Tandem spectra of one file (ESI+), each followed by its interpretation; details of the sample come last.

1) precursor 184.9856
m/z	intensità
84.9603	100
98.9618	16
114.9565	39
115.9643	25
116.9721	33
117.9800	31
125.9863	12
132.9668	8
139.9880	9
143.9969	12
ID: Reads as inorganic or metal-containing ion. Confidence 0.80. RT = 4.7 min

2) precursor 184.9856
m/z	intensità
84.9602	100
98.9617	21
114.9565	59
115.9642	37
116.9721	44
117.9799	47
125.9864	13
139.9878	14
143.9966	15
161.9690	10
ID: Reads as inorganic or metal-containing ion. Confidence 0.80. RT = 5.1 min

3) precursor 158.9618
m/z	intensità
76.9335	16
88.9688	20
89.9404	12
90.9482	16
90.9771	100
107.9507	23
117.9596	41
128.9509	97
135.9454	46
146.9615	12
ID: Reads as inorganic or metal-containing ion. Confidence 0.80. RT = 5.3 min

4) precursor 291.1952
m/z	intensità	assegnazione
107.0859	20	C8H11+
123.0805	20	C8H11O+
137.0596	20	C8H9O2+
145.1010	34	C11H13+
147.1161	19	C11H15+
227.1792	18	C17H23+
237.1634	19	C18H21+
255.1745	26	C18H23O+
273.1848	37	C18H25O2+
291.1949	100	C18H27O3+ precursor
ID: Tentatively oxabolone, CC12CCC3C4CCC(=O)C(O)=C4CCC3C1CCC2O (C18H26O3, [M+H]+). Confidence 0.69. RT = 5.4 min.
Ranked candidates for C18H26O3 [M+H]+: oxabolone, CC12CCC3C4CCC(=O)C(O)=C4CCC3C1CCC2O 0.69; CC12CCC3C(CCC4=C(O)C(=O)CCC43C)C1CCO2 0.09; something else 0.22

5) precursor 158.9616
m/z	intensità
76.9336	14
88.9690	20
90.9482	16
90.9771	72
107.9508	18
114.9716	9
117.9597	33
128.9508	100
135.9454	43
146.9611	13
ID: Reads as inorganic or metal-containing ion. Confidence 0.80. RT = 5.0 min

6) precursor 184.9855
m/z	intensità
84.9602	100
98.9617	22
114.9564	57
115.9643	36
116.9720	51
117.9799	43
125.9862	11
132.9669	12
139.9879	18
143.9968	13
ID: Reads as inorganic or metal-containing ion. Confidence 0.80. RT = 5.5 min

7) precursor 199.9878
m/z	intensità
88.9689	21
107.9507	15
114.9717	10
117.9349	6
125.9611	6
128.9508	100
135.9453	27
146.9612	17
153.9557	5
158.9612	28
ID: Reads as inorganic or metal-containing ion. Confidence 0.80. RT = 5.3 min

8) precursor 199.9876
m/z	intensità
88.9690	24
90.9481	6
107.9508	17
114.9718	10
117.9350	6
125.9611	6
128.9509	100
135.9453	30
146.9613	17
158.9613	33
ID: Reads as inorganic or metal-containing ion. Confidence 0.80. RT = 5.3 min

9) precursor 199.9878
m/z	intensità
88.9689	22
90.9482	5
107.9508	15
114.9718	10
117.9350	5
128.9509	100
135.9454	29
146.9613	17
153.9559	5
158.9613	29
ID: Reads as inorganic or metal-containing ion. Confidence 0.80. RT = 5.2 min

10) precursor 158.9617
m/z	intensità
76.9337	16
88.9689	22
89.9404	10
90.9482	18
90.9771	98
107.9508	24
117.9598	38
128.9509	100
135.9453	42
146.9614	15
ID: Reads as inorganic or metal-containing ion. Confidence 0.80. RT = 5.4 min

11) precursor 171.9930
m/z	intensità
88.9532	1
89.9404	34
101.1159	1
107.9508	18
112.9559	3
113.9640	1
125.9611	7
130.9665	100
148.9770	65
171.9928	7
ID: Reads as inorganic or metal-containing ion. Confidence 0.80. RT = 4.5 min

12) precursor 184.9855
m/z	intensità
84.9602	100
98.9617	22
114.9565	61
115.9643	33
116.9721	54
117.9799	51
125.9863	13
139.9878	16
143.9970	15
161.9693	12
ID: Reads as inorganic or metal-containing ion. Confidence 0.80. RT = 5.3 min

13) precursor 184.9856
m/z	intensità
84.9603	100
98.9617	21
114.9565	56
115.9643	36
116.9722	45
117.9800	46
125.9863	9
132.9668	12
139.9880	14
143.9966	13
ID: Reads as inorganic or metal-containing ion. Confidence 0.80. RT = 5.6 min

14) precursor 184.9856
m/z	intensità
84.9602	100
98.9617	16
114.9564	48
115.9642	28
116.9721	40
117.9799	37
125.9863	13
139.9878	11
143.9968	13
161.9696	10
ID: Reads as inorganic or metal-containing ion. Confidence 0.80. RT = 4.8 min

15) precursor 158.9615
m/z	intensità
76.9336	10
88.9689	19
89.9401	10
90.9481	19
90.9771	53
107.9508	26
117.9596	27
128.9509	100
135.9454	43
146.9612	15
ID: Reads as inorganic or metal-containing ion. Confidence 0.80. RT = 4.7 min

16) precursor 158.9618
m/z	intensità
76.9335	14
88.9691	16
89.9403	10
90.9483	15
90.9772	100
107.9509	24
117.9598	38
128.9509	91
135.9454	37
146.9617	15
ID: Reads as inorganic or metal-containing ion. Confidence 0.80. RT = 5.6 min

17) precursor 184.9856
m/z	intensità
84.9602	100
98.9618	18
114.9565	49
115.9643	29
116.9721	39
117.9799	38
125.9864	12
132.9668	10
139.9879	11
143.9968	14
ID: Reads as inorganic or metal-containing ion. Confidence 0.80. RT = 4.9 min

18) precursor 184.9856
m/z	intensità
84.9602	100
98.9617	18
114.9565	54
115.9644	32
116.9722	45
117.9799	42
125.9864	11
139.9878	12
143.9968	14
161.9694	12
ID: Reads as inorganic or metal-containing ion. Confidence 0.80. RT = 5.2 min

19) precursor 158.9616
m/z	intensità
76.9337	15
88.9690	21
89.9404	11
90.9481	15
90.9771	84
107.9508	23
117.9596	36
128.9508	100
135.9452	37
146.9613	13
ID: Reads as inorganic or metal-containing ion. Confidence 0.80. RT = 5.2 min

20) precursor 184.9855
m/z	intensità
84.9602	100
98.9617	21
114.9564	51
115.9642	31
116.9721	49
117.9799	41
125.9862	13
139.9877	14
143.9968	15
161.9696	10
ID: Reads as inorganic or metal-containing ion. Confidence 0.80. RT = 5.0 min

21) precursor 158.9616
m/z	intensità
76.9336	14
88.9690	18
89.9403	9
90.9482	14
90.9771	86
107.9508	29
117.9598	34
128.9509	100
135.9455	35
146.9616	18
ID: Reads as inorganic or metal-containing ion. Confidence 0.80. RT = 5.1 min

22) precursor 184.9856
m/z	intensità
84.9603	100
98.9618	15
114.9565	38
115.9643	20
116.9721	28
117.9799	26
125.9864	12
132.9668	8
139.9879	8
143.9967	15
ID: Reads as inorganic or metal-containing ion. Confidence 0.80. RT = 4.5 min

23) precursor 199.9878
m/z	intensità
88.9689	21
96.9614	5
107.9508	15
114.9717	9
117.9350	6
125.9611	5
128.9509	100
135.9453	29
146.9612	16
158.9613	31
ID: Reads as inorganic or metal-containing ion. Confidence 0.80. RT = 4.7 min

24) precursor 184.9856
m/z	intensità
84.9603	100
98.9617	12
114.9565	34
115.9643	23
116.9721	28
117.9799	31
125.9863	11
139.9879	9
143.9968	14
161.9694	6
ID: Reads as inorganic or metal-containing ion. Confidence 0.80. RT = 4.6 min

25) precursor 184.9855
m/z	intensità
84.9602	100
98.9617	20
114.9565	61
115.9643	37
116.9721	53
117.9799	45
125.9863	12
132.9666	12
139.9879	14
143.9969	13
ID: Reads as inorganic or metal-containing ion. Confidence 0.80. RT = 5.4 min

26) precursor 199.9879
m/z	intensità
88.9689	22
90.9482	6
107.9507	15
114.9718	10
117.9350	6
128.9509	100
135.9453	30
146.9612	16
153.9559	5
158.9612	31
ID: Reads as inorganic or metal-containing ion. Confidence 0.80. RT = 4.6 min

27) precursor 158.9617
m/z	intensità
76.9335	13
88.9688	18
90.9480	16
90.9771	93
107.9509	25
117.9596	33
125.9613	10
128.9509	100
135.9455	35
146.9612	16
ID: Reads as inorganic or metal-containing ion. Confidence 0.80. RT = 5.5 min

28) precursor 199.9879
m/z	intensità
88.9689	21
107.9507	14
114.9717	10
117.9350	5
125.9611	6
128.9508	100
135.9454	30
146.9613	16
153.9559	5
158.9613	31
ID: Reads as inorganic or metal-containing ion. Confidence 0.80. RT = 4.8 min

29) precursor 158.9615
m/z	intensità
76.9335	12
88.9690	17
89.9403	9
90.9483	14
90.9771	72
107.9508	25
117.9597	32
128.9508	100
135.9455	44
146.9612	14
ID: Reads as inorganic or metal-containing ion. Confidence 0.80. RT = 4.8 min

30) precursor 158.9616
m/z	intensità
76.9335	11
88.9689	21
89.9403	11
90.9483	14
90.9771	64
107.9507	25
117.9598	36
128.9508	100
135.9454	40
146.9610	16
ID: Reads as inorganic or metal-containing ion. Confidence 0.80. RT = 4.9 min

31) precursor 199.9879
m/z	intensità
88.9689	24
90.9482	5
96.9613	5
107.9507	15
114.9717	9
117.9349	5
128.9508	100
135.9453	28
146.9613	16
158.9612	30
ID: Reads as inorganic or metal-containing ion. Confidence 0.80. RT = 5.1 min

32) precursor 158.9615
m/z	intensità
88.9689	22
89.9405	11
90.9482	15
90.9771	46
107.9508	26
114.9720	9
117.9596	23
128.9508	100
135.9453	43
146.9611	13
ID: Reads as inorganic or metal-containing ion. Confidence 0.80. RT = 4.6 min

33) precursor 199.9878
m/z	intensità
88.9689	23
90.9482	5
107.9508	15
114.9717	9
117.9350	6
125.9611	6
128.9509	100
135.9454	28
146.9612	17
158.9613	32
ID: Reads as inorganic or metal-containing ion. Confidence 0.80. RT = 4.9 min

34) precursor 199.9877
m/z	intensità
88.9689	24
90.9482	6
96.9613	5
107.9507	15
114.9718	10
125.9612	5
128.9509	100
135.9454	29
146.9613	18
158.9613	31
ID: Reads as inorganic or metal-containing ion. Confidence 0.80. RT = 5.0 min

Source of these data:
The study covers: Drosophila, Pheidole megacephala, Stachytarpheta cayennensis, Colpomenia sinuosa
Mass spectrometer: Q Exactive
This injection: method: C18 reverse phase, positive mode, Q Exactive; material: insect; latitude and longitude as deposited: 21.64 N, 158.07 W; extract: methanol-water (4:1)
Study: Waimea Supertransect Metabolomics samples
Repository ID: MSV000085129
